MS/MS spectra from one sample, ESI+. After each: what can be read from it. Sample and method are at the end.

Spectrum(spectrum="S1", prec_mz=495.2972, msms=[(495.2971, 1000, "precursor"), (466.2705, 325, "C27H36N3O4+ (loss of CH3N)"), (478.2720, 147, "C28H36N3O4+ (loss of NH3)"), (421.2135, 140, "C25H29N2O4+ (loss of C3H10N2)"), (155.1188, 117, "C8H15N2O+"), (452.2545, 102, "C26H34N3O4+ (loss of C2H5N)"), (467.2733, 99), (225.0921, 98, "C15H13O2+"), (112.1132, 86, "C7H14N+"), (350.1748, 56, "C22H24NO3+"), (100.0766, 51, "C5H10NO+"), (479.2742, 45), (422.2182, 44), (129.1395, 44, "C7H17N2+"), (253.0882, 39, "C16H13O3+"), (271.0982, 35), (213.0916, 34, "C14H13O2+"), (453.2587, 33), (229.2034, 32, "C11H25N4O+"), (84.0818, 30, "C5H10N+"), (368.1886, 29, "C22H26NO4+"), (324.1595, 25, "C20H22NO3+")])
-> C28H39N4O4+; most likely C28H38N4O4 as [M+H]+. No structure assigned. Class: Macrolactams. Estimated probability 0.77. Observed at 184 s.
Structure candidates for C28H38N4O4 [M+H]+, most likely first: O=C1CC2NCCCNCCCCN(CCCN1)C(=O)CCc1ccc(O)c(c1)Oc1ccc2cc1 (in silico) 0.17 | not listed 0.83

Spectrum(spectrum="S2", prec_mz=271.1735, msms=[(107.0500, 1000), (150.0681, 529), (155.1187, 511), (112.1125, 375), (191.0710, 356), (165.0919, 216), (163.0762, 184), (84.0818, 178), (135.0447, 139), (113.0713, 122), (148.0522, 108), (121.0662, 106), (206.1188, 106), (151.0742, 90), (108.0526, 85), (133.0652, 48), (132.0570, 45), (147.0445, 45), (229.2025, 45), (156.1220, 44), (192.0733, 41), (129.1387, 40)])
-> Fragments with one fitting formula: 112.1125 C7H14N+, 84.0818 C5H10N+. Observed at 185 s.

Spectrum(spectrum="S3", prec_mz=389.2399, msms=[(173.1288, 1000, "C8H17N2O2+"), (86.0965, 561, "C5H12N+"), (110.0722, 143, "C5H8N3+"), (129.1040, 138, "C6H13N2O+"), (201.1242, 132, "C9H17N2O3+"), (220.9877, 126), (84.0808, 96, "C5H10N+"), (116.0708, 93, "C5H10NO2+"), (189.1247, 93, "C8H17N2O3+"), (206.1205, 91, "C12H16NO2+"), (120.0822, 87, "C8H10N+"), (238.9985, 80), (130.0904, 79), (144.0799, 79, "C10H10N+"), (136.0757, 75, "C8H10NO+"), (121.0667, 64, "C8H9O+"), (387.1465, 60), (175.1189, 59, "C6H15N4O2+"), (229.1211, 58), (171.1124, 58, "C8H15N2O2+"), (148.1146, 56), (177.0564, 55, "C10H9O3+")])
-> Best ion formula, uncertain: C17H33N4O6+. Estimated probability 0.69. Observed at 186 s.

Spectrum(spectrum="S4", prec_mz=373.2455, msms=[(196.1445, 1000, "C10H18N3O+"), (197.1299, 790, "C10H17N2O2+"), (86.0975, 604, "C5H12N+"), (214.1542, 332, "C10H20N3O2+"), (315.1702, 322, "C13H23N4O5+ (loss of C4H10)"), (129.0678, 312, "C5H9N2O2+"), (224.1422, 281), (132.1025, 265, "C6H14NO2+"), (252.1388, 212), (84.0447, 204, "C4H6NO+"), (120.0814, 174, "C8H10N+"), (141.0665, 173, "C6H9N2O2+"), (84.0814, 170, "C5H10N+"), (129.1049, 156), (189.1254, 128, "C8H17N2O3+"), (83.0618, 121, "C4H7N2+"), (169.1345, 116, "C9H17N2O+"), (130.0870, 111, "C6H12NO2+"), (312.1621, 108), (186.0916, 106, "C12H12NO+"), (152.1073, 105, "C9H14NO+"), (355.2324, 96, "C17H31N4O4+ (loss of H2O)")])
-> [M+H]+ of C17H32N4O5; a weak lead is Gln-Leu-Ile, CCC(C)C(NC(=O)C(CC(C)C)NC(=O)C(N)CCC(N)=O)C(=O)O or something close to it. Estimated probability 0.52. Observed at 191 s.
Structure candidates for C17H32N4O5 [M+H]+, most likely first: Gln-Ile-Leu, CCC(C)C(NC(=O)C(N)CCC(N)=O)C(=O)NC(CC(C)C)C(=O)O 0.13 | Gln-Leu-Leu, CC(C)CC(NC(=O)C(CC(C)C)NC(=O)C(N)CCC(N)=O)C(=O)O 0.12 | Gln-Leu-Ile, CCC(C)C(NC(=O)C(CC(C)C)NC(=O)C(N)CCC(N)=O)C(=O)O 0.08 | Gln-Ile-Ile, CCC(C)C(NC(=O)C(NC(=O)C(N)CCC(N)=O)C(C)CC)C(=O)O 0.06 | not listed 0.61

Spectrum(spectrum="S5", prec_mz=222.0771, msms=[(162.0557, 1000, "C9H8NO2+ (loss of C2H4O2)"), (144.0453, 250, "C9H6NO+ (loss of C2H6O3)"), (116.0498, 111, "C8H6N+"), (134.0606, 111, "C8H8NO+ (loss of C3H4O3)"), (163.0583, 62), (148.0399, 60, "C8H6NO2+ (loss of C3H6O2)"), (160.0771, 24), (117.0552, 18), (92.0499, 18), (91.0551, 16), (145.0488, 15), (119.0862, 14), (164.0600, 13), (107.0510, 12), (135.0639, 12)])
-> C11H12NO4+; most likely C11H11NO4 as [M+H]+. No structure assigned. A better scan would help confirm this. Estimated probability 0.87. Observed at 193 s.
Structure candidates for C11H11NO4 [M+H]+, most likely first: Methyl 5-hydroxyoxindole-3-acetate, COC(=O)CC1C(=O)Nc2ccc(O)cc21 0.09 | 3,5-dihydroxy-3-(2-oxopropyl)-1H-indol-2-one, CC(=O)CC1(O)C(=O)Nc2ccc(O)cc21 0.04 | not listed 0.87

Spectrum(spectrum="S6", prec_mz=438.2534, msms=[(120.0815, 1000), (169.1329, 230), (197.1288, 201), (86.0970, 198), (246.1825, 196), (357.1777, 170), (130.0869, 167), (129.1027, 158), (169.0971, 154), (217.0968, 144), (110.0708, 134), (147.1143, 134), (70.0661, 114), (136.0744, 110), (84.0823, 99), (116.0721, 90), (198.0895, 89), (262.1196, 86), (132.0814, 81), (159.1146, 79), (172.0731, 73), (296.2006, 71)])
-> Fragments with one fitting formula: 116.0721 C5H10NO2+, 86.0970 C5H12N+, 84.0823 C5H10N+, 70.0661 C4H8N+. Observed at 179 s.

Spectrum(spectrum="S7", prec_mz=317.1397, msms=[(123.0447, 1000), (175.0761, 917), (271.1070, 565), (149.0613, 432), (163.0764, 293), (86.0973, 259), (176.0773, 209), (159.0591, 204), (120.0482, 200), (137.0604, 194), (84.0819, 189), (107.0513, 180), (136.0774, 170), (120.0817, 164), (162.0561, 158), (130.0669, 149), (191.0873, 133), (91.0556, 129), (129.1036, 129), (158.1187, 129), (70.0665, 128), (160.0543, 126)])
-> Fragments with one fitting formula: 86.0973 C5H12N+, 84.0819 C5H10N+, 70.0665 C4H8N+. Observed at 181 s.

Spectrum(spectrum="S8", prec_mz=205.1707, msms=[(205.1707, 1000, "precursor"), (149.1079, 108, "C9H13N2+ (loss of C4H8)"), (150.1148, 58), (163.1234, 43, "C10H15N2+ (loss of C3H6)"), (190.1472, 34), (187.0074, 30), (177.1391, 16, "C11H17N2+ (loss of C2H4)"), (164.1293, 15), (146.0600, 12), (151.1186, 12), (109.0763, 9, "C6H9N2+ (loss of C7H12)"), (189.1396, 8, "C12H17N2+ (loss of CH4)"), (161.1073, 8, "C10H13N2+ (loss of C3H8)"), (175.1256, 8), (121.0750, 7, "C7H9N2+ (loss of C6H12)"), (191.1502, 6), (107.0499, 6), (177.0222, 6), (162.1144, 6), (188.1438, 6, "C13H18N+ (loss of NH3)"), (148.0970, 6), (118.0655, 5, "C8H8N+ (loss of C5H13N)")])
-> Ion formula C13H21N2+; adduct and structure open. A better scan would help confirm this. Estimated probability 0.94. Observed at 184 s.

Spectrum(spectrum="S9", prec_mz=332.2185, msms=[(149.0612, 1000, "C9H9O2+"), (173.1298, 999, "C8H17N2O2+"), (86.0971, 571, "C5H12N+"), (123.0442, 519, "C7H7O2+"), (145.0648, 432, "C10H9O+"), (279.1016, 338), (179.0697, 295, "C10H11O3+"), (121.0657, 277, "C8H9O+"), (161.0604, 253, "C10H9O2+"), (110.0714, 204, "C5H8N3+"), (255.1019, 204), (84.0815, 201, "C5H10N+"), (187.0771, 183), (175.1226, 165, "C11H15N2+"), (174.1306, 160), (205.0885, 152), (160.0880, 146, "C9H10N3+"), (120.0807, 146, "C8H10N+"), (159.0912, 143, "C10H11N2+"), (297.1115, 131), (129.1019, 121, "C6H13N2O+"), (105.0715, 116, "C8H9+")])
-> C15H30N3O5+; most likely C15H29N3O5 as [M+H]+. No structure assigned. A better scan would help confirm this. Estimated probability 0.88. Observed at 189 s.

Spectrum(spectrum="S10", prec_mz=359.2294, msms=[(200.1403, 1000, "C9H18N3O2+"), (155.1189, 876, "C8H15N2O+"), (86.0972, 687, "C5H12N+"), (141.1028, 499, "C7H13N2O+"), (183.1132, 444, "C9H15N2O2+"), (132.1025, 170, "C6H14NO2+"), (201.1444, 160), (110.0727, 106, "C5H8N3+"), (166.0879, 93, "C9H12NO2+"), (138.0915, 88, "C8H12NO+"), (202.1050, 86), (130.0872, 80, "C6H12NO2+"), (98.0232, 79, "C4H4NO2+"), (229.1547, 79, "C11H21N2O3+"), (84.0825, 78, "C5H10N+"), (228.1358, 73, "C10H18N3O3+"), (132.0821, 68, "C9H10N+"), (96.0810, 68, "C6H10N+"), (110.0982, 63, "C7H12N+"), (325.1783, 60), (116.0716, 58, "C5H10NO2+"), (182.0829, 58, "C9H12NO3+")])
-> C16H31N4O5+; most likely C16H30N4O5 as [M+H]+. No structure assigned. Class: Polypeptides. Estimated probability 0.96. Observed at 187 s.
Structure candidates for C16H30N4O5 [M+H]+, most likely first: Asn-Leu-Leu, CC(C)CC(NC(=O)C(CC(C)C)NC(=O)C(N)CC(N)=O)C(=O)O 0.30 | not listed 0.70

Spectrum(spectrum="S11", prec_mz=213.1496, msms=[(135.1174, 1000, "C10H15+ (loss of C2H6O3)"), (93.0706, 351, "C7H9+"), (107.0860, 226, "C8H11+"), (79.0552, 173, "C6H7+"), (91.0555, 136, "C7H7+"), (133.1020, 129, "C10H13+ (loss of C2H8O3)"), (105.0708, 83, "C8H9+"), (136.1217, 66), (81.0713, 64, "C6H9+"), (83.0498, 49, "C5H7O+"), (77.0390, 48, "C6H5+"), (97.0656, 48, "C6H9O+"), (149.1326, 48, "C11H17+ (loss of CH2O2 + H2O)"), (195.0918, 37), (151.1122, 36), (109.0655, 36), (67.0552, 31), (95.0868, 28), (94.0740, 27), (95.0496, 25), (107.0500, 24), (139.0768, 23)])
-> Ion formula C12H21O3+; adduct and structure open. A better scan would help confirm this. Estimated probability 0.96. Observed at 192 s.
Structure candidates for C12H20O3 [M+H]+, most likely first: Dihydrojasmonic Acid, CCCCCC1C(=O)CCC1CC(=O)O 0.17 | not listed 0.83

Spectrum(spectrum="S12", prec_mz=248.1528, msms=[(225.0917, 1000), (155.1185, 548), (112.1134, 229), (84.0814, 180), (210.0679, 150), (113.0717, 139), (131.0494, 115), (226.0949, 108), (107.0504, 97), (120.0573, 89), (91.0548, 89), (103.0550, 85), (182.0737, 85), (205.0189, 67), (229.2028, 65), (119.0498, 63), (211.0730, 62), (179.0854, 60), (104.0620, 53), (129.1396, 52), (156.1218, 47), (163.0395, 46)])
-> Fragments with one fitting formula: 129.1396 C7H17N2+, 112.1134 C7H14N+, 84.0814 C5H10N+. Observed at 184 s.

Spectrum(spectrum="S13", prec_mz=541.3389, msms=[(541.3389, 1000, "precursor"), (191.0709, 672, "C11H11O3+"), (377.2559, 272), (248.1292, 145, "C14H18NO3+"), (129.1397, 131, "C7H17N2+"), (362.2468, 90), (192.0750, 87), (319.1991, 82), (136.0770, 74, "C8H10NO+"), (151.0759, 70, "C9H11O2+"), (247.1454, 57, "C14H19N2O2+"), (378.2592, 57), (320.2040, 53, "C22H26NO+"), (277.1930, 52), (244.1305, 51, "C10H18N3O4+"), (360.2300, 51), (112.1130, 47, "C7H14N+"), (393.2878, 46), (303.1726, 45), (120.0807, 44, "C8H10N+"), (206.1187, 44, "C12H16NO2+"), (155.1185, 41, "C8H15N2O+")])
-> C30H45N4O5+; most likely C30H44N4O5 as [M+H]+. No structure assigned. Estimated probability 0.85. Observed at 186 s.

Spectrum(spectrum="S14", prec_mz=493.2811, msms=[(493.2818, 1000, "precursor"), (265.0887, 592, "C17H13O3+"), (251.0721, 275, "C16H11O3+"), (155.1193, 260, "C8H15N2O+"), (267.1195, 241, "C21H15+"), (229.2026, 239, "C11H25N4O+"), (86.0969, 231, "C5H12N+"), (201.1254, 200, "C9H17N2O3+"), (136.0768, 194, "C8H10NO+"), (279.1344, 193, "C14H19N2O4+"), (266.0902, 182), (120.0822, 180, "C8H10N+"), (129.1022, 180, "C6H13N2O+"), (215.1410, 167, "C10H19N2O3+"), (112.1142, 165, "C7H14N+"), (70.0666, 164, "C4H8N+"), (116.0727, 160, "C5H10NO2+"), (84.0817, 158, "C5H10N+"), (466.2785, 140), (271.1530, 134), (110.0721, 131, "C5H8N3+"), (214.1924, 128, "C11H24N3O+")])
-> [M+H]+ of C28H36N4O4; a weak lead is O=C1C2c3cc(ccc3OC2c2ccc(O)cc2)C2CC(O)=NCCCN1CCCCNCCCN2 or something close to it. A better scan would help confirm this. Estimated probability 0.51. Observed at 194 s.
Structure candidates for C28H36N4O4 [M+H]+, most likely first: O=C1C2c3cc(ccc3OC2c2ccc(O)cc2)C2CC(O)=NCCCN1CCCCNCCCN2 0.28 | O=C1CC2NCCCNCCCCN(CCCN1)C(=O)C=Cc1ccc(O)c(c1)Oc1ccc2cc1 0.10 | O=C1CC2NCCCNCCCCN(CCCN1)C(=O)C1c3c(cccc32)OC1c1ccc(O)cc1 0.09 | O=C1CC2NCCCCNCCCN(CCCN1)C(=O)C1c3cc2ccc3OC1c1ccc(O)cc1 0.05 | not listed 0.48

Spectrum(spectrum="S15", prec_mz=366.2032, msms=[(136.0765, 1000, "C8H10NO+"), (173.1292, 742, "C8H17N2O2+"), (149.0757, 175), (207.1124, 130, "C11H15N2O2+"), (120.0807, 125, "C8H10N+"), (110.0708, 124, "C5H8N3+"), (137.0793, 112), (128.1077, 110, "C7H14NO+"), (86.0968, 96, "C5H12N+"), (129.1032, 92, "C6H13N2O+"), (84.0809, 82, "C5H10N+"), (101.0722, 78, "C4H9N2O+"), (72.0821, 71, "C4H10N+"), (158.0817, 66, "C7H12NO3+"), (102.0395, 55), (74.0613, 53, "C3H8NO+"), (130.0859, 53, "C6H12NO2+"), (155.1185, 53, "C8H15N2O+"), (159.0853, 53), (201.1232, 52, "C9H17N2O3+"), (131.0652, 48), (258.1324, 42, "C12H20NO5+")])
-> C18H28N3O5+; most likely C18H27N3O5 as [M+H]+. No structure assigned. Estimated probability 0.96. Observed at 179 s.
Structure candidates for C18H27N3O5 [M+H]+, most likely first: Ala-Tyr-Leu, CC(C)CC(NC(=O)C(Cc1ccc(O)cc1)NC(=O)C(C)N)C(=O)O 0.05 | Ala-Tyr-Ile, CCC(C)C(NC(=O)C(Cc1ccc(O)cc1)NC(=O)C(C)N)C(=O)O 0.04 | Tyr-Ala-Leu, CC(C)CC(NC(=O)C(C)NC(=O)C(N)Cc1ccc(O)cc1)C(=O)O 0.04 | not listed 0.87

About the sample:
Sample origin: Mus musculus
Instrument: maXis
Preparation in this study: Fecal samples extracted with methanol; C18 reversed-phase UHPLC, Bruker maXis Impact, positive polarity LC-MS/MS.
Study design: Fecal metabolomics of mice to study how APE1 protects the digestive tract from DNA damage initiated by bacterial infection. Mouse groups (wild type, heterozygous, and other genotypes) were sampled at several weeks.
Sample: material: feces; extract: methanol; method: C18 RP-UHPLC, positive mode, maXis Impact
Data set: SEED Mouse Fecal
Keywords: mouse, fecal, SEED
